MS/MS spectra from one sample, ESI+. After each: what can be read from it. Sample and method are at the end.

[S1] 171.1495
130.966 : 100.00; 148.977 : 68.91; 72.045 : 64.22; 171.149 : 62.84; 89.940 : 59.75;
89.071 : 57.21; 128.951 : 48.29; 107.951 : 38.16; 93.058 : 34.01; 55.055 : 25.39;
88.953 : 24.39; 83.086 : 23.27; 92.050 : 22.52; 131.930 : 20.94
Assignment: Best ion formula, uncertain: C9H19N2O+. This scan alone may not settle the call. Retention 111 s.

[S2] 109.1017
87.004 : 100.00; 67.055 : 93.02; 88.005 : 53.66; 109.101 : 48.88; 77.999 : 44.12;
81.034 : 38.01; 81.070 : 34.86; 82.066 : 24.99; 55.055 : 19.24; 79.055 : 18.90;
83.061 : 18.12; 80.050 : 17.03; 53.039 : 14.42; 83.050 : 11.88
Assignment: Composition C8H13+; not identified further. Possibly formed in the source. Some main peaks are unassigned, so the spectrum may be mixed. Retention 111 s.

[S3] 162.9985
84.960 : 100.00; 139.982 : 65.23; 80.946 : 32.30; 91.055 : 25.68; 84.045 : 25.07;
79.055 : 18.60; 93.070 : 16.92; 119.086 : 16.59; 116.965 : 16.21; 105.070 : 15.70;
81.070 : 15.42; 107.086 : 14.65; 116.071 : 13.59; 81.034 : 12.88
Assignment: Reads as inorganic or metal-containing ion. Estimated probability 0.80. Retention 111 s.

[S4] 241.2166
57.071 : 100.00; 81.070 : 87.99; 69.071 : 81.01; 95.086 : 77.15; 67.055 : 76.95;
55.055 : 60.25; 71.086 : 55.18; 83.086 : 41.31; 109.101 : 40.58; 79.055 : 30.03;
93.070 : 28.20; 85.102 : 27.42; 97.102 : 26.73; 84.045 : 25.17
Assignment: Low-mass fragments fit 109.101 C8H13+, 97.102 C7H13+, 95.086 C7H11+, 85.102 C6H13+, 83.086 C6H11+, 81.070 C6H9+, 71.086 C5H11+, 69.071 C5H9+, 67.055 C5H7+. Retention 112 s.

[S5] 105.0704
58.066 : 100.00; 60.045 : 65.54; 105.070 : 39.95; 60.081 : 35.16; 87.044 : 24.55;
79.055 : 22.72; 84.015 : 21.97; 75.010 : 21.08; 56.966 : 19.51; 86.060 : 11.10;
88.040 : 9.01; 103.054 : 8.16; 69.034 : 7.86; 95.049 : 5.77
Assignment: Best ion formula, uncertain: C8H9+. Possibly formed in the source. Some main peaks are unassigned, so the spectrum may be mixed. Retention 114 s.

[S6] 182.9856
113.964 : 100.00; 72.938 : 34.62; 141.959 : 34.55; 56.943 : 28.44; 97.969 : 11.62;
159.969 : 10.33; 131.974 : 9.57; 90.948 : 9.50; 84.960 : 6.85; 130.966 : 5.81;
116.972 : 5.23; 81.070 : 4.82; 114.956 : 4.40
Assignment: Reads as inorganic or metal-containing ion. Estimated probability 0.80. Retention 114 s.

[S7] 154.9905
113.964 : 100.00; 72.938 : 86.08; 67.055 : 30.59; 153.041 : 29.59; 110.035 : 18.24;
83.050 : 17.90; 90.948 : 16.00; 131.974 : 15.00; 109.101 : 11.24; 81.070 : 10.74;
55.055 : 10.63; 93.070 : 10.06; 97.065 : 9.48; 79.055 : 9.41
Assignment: Reads as iron adduct ion (FeC4H7N2O+). Estimated probability 0.94. Retention 115 s.

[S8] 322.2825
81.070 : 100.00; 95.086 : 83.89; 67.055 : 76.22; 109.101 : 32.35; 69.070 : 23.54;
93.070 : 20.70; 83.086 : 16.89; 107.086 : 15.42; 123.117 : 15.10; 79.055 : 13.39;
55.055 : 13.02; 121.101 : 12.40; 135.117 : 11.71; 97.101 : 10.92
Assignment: Low-mass fragments fit 109.101 C8H13+, 107.086 C8H11+, 97.101 C7H13+, 95.086 C7H11+, 93.070 C7H9+, 83.086 C6H11+, 81.070 C6H9+, 79.055 C6H7+, 69.070 C5H9+, 67.055 C5H7+. Retention 115 s.

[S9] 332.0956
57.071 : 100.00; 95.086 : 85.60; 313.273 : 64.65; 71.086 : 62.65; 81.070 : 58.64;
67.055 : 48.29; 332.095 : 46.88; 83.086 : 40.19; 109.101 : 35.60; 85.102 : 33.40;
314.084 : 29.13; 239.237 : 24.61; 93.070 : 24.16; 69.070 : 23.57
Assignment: Tentatively N-acetylneuraminate, CC(=O)NC1C(O)CC(O)(C(=O)O)OC1C(O)C(O)CO or a related isomer (C11H19NO9, [M+Na]+). This ion alone may not settle the call. Estimated probability 0.62. Retention 115 s.
Peak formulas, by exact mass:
  m/z 57.071 C4H9+
  m/z 67.055 C5H7+
  m/z 69.070 C5H9+
  m/z 71.086 C5H11+
  m/z 81.070 C6H9+
  m/z 83.086 C6H11+
  m/z 85.102 C6H13+
  m/z 93.070 C7H9+
  m/z 95.086 C7H11+
  m/z 109.101 C8H13+
  m/z 332.095 precursor

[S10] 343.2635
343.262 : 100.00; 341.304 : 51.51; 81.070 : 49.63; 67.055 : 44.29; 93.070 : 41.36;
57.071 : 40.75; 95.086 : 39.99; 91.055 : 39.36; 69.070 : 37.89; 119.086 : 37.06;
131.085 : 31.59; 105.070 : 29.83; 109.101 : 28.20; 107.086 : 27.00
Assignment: Composition C23H35O2+; not identified further. Class: Fatty Acyls. Estimated probability 1.00. Retention 116 s.
Peak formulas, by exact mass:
  m/z 57.071 C4H9+
  m/z 67.055 C5H7+
  m/z 69.070 C5H9+
  m/z 81.070 C6H9+
  m/z 91.055 C7H7+
  m/z 93.070 C7H9+
  m/z 95.086 C7H11+
  m/z 105.070 C8H9+
  m/z 107.086 C8H11+
  m/z 109.101 C8H13+
  m/z 119.086 C9H11+
  m/z 131.085 C10H11+
  m/z 343.262 precursor

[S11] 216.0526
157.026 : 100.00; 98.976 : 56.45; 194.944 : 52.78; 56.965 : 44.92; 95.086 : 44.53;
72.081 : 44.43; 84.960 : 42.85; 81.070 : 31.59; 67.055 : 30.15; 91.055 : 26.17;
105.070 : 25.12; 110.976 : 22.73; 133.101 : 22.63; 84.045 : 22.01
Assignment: Low-mass fragments fit 84.045 C4H6NO+, 81.070 C6H9+, 72.081 C4H10N+, 67.055 C5H7+. Commonly read as 84.045 (glutamate or glutamine fragment), though other structures fit. Retention 117 s.

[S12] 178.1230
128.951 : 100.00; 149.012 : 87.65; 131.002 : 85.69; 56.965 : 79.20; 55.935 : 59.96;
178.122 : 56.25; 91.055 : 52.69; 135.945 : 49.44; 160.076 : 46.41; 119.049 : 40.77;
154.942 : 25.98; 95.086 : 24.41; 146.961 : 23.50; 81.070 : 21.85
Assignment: Best ion formula, uncertain: C11H16NO+. Some main peaks are unassigned, so the spectrum may be mixed. Retention 117 s.

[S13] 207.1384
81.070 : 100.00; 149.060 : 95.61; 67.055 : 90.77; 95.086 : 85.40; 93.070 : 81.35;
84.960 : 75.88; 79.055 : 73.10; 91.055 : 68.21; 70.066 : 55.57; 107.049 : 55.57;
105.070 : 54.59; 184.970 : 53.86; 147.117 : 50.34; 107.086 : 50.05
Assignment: Mass differences fit C2H4O2 to 147.117. Low-mass fragments fit 147.117 C11H15+, 107.086 C8H11+, 107.049 C7H7O+, 105.070 C8H9+, 95.086 C7H11+, 93.070 C7H9+, 91.055 C7H7+, 81.070 C6H9+, 79.055 C6H7+, 70.066 C4H8N+, 67.055 C5H7+. Commonly read as 91.055 (benzyl or tropylium), 70.066 (proline immonium), though other structures fit. Retention 117 s.

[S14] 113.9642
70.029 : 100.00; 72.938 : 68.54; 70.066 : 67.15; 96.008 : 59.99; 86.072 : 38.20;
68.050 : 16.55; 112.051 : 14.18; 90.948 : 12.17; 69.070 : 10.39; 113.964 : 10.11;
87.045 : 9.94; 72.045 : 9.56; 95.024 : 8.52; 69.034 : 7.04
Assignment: Not annotated. Retention 117 s.

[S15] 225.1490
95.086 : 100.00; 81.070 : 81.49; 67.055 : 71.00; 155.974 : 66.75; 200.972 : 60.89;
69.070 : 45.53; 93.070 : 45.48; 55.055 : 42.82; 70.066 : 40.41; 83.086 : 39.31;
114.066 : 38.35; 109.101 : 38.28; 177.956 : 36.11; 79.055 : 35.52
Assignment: Low-mass fragments fit 109.101 C8H13+, 95.086 C7H11+, 93.070 C7H9+, 83.086 C6H11+, 81.070 C6H9+, 79.055 C6H7+, 69.070 C5H9+, 67.055 C5H7+. Retention 118 s.

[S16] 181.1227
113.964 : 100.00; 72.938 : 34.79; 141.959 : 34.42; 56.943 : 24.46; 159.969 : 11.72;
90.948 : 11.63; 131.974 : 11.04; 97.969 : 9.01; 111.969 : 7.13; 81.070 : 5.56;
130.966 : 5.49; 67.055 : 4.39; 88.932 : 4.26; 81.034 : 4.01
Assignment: Best ion formula, uncertain: C11H17O2+. The call may need more than this one scan. Some main peaks are unassigned, so the spectrum may be mixed. Retention 119 s.

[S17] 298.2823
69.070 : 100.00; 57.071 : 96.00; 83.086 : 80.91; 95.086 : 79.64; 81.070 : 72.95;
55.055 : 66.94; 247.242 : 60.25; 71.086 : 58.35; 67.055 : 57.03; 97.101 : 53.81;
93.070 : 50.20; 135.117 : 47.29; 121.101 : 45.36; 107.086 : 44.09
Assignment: Best ion formula, uncertain: C19H37O2+. The selected precursor is its M+1 isotope peak. Estimated probability 0.76. Retention 120 s.

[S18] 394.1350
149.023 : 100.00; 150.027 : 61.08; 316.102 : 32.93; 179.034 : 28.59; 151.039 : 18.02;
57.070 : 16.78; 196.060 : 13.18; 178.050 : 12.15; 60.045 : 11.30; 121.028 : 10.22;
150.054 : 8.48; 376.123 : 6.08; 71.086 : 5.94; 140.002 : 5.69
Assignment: Likely formula C15H23NO11 ([M+H]+, ion C15H24NO11+). Estimated probability 0.82. Retention 120 s.
Peak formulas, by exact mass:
  m/z 57.070 C4H9+
  m/z 60.045 C2H6NO+
  m/z 71.086 C5H11+
  m/z 121.028 C7H5O2+
  m/z 149.023 C8H5O3+
  m/z 151.039 C8H7O3+
  m/z 178.050 C9H8NO3+
  m/z 179.034 C9H7O4+
  m/z 196.060 C9H10NO4+
Possible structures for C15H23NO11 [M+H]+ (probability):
  CC(=O)NC1C(O)CC(O)(C(=O)O)OC1C(OC(C)=O)C(O)COC(C)=O: 0.10
  CC(=O)NC(C(O)CC(=O)C(=O)O)C(O)C(OC(C)=O)C(O)COC(C)=O: 0.04
  CC(=O)NC1C(O)CC(O)(C(=O)O)OC1C(O)C(COC(C)=O)OC(C)=O: 0.04
  something else: 0.82

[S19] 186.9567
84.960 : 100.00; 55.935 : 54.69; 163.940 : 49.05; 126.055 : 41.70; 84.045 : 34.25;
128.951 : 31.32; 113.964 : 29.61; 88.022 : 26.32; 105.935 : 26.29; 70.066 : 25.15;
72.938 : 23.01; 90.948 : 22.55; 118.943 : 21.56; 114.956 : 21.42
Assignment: Reads as inorganic or metal-containing ion. Estimated probability 0.80. Retention 121 s.

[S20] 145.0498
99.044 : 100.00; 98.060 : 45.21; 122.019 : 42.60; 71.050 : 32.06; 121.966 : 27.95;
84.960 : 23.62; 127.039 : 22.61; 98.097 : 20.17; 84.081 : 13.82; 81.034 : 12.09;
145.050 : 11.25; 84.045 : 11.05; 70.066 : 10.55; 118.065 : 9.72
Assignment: Mass differences fit H2O to 127.039, CH2O2 to 99.044, CH2O2 + H2O to 81.034, C2H2O3 to 71.050. Low-mass fragments fit 127.039 C6H7O3+, 99.044 C5H7O2+, 84.045 C4H6NO+, 81.034 C5H5O+, 71.050 C4H7O+. Retention 122 s.

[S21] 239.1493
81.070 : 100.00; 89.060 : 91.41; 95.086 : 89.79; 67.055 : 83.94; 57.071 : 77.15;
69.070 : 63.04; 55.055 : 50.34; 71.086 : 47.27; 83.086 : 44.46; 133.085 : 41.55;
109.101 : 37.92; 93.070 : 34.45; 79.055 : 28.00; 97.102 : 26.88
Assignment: Low-mass fragments fit 89.060 C4H9O2+, 71.086 C5H11+. Commonly read as 89.060 (polyethylene glycol unit), though other structures fit. Retention 122 s.

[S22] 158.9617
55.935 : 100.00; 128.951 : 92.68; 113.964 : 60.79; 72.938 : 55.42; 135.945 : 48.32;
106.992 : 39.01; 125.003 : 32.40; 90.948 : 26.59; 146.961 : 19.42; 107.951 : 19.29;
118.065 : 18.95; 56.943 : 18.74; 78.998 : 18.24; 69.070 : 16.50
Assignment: Reads as inorganic or metal-containing ion. Estimated probability 0.80. Retention 122 s.

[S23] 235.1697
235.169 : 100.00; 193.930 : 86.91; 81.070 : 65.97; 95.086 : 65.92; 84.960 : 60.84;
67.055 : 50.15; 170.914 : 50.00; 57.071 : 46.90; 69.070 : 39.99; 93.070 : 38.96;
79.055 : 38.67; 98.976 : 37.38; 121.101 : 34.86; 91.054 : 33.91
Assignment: Low-mass fragments fit 95.086 C7H11+, 93.070 C7H9+, 91.054 C7H7+, 81.070 C6H9+, 79.055 C6H7+, 69.070 C5H9+, 67.055 C5H7+, 57.071 C4H9+. Commonly read as 91.054 (benzyl or tropylium), though other structures fit. Retention 123 s.

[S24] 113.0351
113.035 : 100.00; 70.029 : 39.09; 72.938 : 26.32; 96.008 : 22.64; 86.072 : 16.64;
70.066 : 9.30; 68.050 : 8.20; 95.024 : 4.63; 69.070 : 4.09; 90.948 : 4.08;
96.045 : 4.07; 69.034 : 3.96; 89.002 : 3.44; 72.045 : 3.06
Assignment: Tentatively Uracil, O=c1cc[nH]c(=O)[nH]1 or a related isomer (C4H4N2O2, [M+H]+). Retention 123 s.

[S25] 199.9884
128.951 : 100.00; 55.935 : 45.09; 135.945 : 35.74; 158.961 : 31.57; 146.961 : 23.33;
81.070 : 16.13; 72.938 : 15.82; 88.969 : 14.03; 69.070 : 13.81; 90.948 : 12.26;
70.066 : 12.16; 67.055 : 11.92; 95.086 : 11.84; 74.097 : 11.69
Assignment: Reads as inorganic or metal-containing ion. Estimated probability 0.80. Retention 123 s.

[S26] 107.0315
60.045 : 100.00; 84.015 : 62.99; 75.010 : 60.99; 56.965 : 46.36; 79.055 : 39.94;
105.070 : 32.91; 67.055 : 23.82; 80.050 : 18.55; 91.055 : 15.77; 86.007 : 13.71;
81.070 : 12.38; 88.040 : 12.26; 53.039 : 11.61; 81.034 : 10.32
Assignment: No confident match or formula. Retention 125 s.

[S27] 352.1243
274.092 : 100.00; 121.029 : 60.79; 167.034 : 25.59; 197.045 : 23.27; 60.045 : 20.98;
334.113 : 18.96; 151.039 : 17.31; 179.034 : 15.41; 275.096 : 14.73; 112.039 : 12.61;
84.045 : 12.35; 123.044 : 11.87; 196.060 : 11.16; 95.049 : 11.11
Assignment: Likely formula C13H21NO10 ([M+H]+, ion C13H22NO10+). Estimated probability 0.95. Retention 126 s.
Peak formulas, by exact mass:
  m/z 60.045 C2H6NO+
  m/z 84.045 C4H6NO+
  m/z 95.049 C6H7O+
  m/z 112.039 C5H6NO2+
  m/z 121.029 C7H5O2+
  m/z 123.044 C7H7O2+
  m/z 151.039 C8H7O3+
  m/z 167.034 C8H7O4+
  m/z 179.034 C9H7O4+
Possible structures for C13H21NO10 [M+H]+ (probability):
  N-Acetyl-9-O-acetylneuraminic acid, CC(=O)NC1C(O)CC(O)(C(=O)O)OC1C(O)C(O)COC(C)=O: 0.28
  CC(=O)NC1C(OC(C)=O)CC(O)(C(=O)O)OC1C(O)C(O)CO: 0.12
  7-O-Acetyl-N-acetylneuraminic acid, CC(=O)NC1C(O)CC(O)(C(=O)O)OC1C(OC(C)=O)C(O)CO: 0.07
  CC(=O)NC1C(O)CC(OC(C)=O)(C(=O)O)OC1C(O)C(O)CO: 0.04
  CC(=O)N(C(C)=O)C1C(O)CC(O)(C(=O)O)OC1C(O)C(O)CO: 0.03
  something else: 0.46

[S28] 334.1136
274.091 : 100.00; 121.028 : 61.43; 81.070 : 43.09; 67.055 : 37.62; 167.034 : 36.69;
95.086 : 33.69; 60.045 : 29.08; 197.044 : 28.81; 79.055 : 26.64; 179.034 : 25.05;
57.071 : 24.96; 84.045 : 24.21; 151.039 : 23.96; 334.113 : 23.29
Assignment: Composition C13H20NO9+; not identified further. Estimated probability 0.96. Retention 126 s.
Peak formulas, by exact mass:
  m/z 57.071 C4H9+
  m/z 60.045 C2H6NO+
  m/z 67.055 C5H7+
  m/z 79.055 C6H7+
  m/z 81.070 C6H9+
  m/z 84.045 C4H6NO+
  m/z 95.086 C7H11+
  m/z 121.028 C7H5O2+
  m/z 151.039 C8H7O3+
  m/z 167.034 C8H7O4+
  m/z 179.034 C9H7O4+
  m/z 197.044 C9H9O5+
  m/z 334.113 precursor
Possible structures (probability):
  5-N-Acetyl-9-O-acetyl-2-deoxy-2,3-didehydro-neuraminic acid, CC(=O)NC1C(O)C=C(C(=O)O)OC1C(O)C(O)COC(C)=O as [M+H]+: 0.05
  N-Acetyl-9-O-acetylneuraminic acid, CC(=O)NC1C(O)CC(O)(C(=O)O)OC1C(O)C(O)COC(C)=O as [M+H-H2O]+: 0.05
  CC(=O)NC1C(O)CC(OC(C)=O)(C(=O)O)OC1C(O)C(O)CO as [M+H-H2O]+: 0.03
  something else: 0.87

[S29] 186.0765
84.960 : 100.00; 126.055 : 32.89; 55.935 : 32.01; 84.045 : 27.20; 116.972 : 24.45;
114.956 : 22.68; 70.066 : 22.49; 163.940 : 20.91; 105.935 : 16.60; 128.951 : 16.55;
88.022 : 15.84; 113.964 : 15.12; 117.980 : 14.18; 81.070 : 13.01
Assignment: Best ion formula, uncertain: C8H12NO4+. This scan alone may not settle the call. Some main peaks are unassigned, so the spectrum may be mixed. Retention 126 s.

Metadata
MS platform: Q Exactive Plus
Sample: run type: blank; method: C8 reverse phase, positive mode ddMS2, Q Exactive Plus
Title: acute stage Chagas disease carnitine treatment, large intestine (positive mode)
